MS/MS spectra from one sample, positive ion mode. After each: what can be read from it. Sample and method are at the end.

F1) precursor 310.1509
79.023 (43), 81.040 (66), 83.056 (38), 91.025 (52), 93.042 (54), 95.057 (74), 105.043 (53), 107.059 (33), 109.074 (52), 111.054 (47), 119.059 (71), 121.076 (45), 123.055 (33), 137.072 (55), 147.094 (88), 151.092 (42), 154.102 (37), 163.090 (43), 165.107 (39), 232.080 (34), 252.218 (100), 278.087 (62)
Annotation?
Low-mass fragments fit 121.076 C7H9N2+. It comes off at 3.8 min.

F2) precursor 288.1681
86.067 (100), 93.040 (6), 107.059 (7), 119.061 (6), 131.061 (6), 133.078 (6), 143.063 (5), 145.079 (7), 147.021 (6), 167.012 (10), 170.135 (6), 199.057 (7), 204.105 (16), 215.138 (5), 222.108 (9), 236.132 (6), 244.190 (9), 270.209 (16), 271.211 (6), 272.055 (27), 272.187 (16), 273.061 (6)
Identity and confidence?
Low-mass fragments fit 119.061 C7H7N2+. It comes off at 3.8 min.

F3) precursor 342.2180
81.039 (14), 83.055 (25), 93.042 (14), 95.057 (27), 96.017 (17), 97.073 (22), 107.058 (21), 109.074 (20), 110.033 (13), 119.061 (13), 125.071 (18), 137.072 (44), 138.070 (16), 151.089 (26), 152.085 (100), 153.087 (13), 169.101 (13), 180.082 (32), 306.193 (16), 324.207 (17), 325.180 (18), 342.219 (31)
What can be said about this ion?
Precursor loses H2O to 324.207. Low-mass fragments fit 169.101 C13H13+, 125.071 C6H9N2O+, 119.061 C7H7N2+. It comes off at 3.7 min.

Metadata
Organism or sample type: Cortinarius athabascus
Acquired on: impact HD
Study design: Wild mushroom fruiting bodies collected at a regional mushroom festival were profiled by untargeted LC-MS/MS to catalogue their metabolites. Samples are many different species with no treatment groups; blanks and QC runs are included.
Extract: methanol
Setting: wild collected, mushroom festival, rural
Material: mushroom fruiting body tissue
Project: Mount Pisgah Mushrooms 2019 Samples
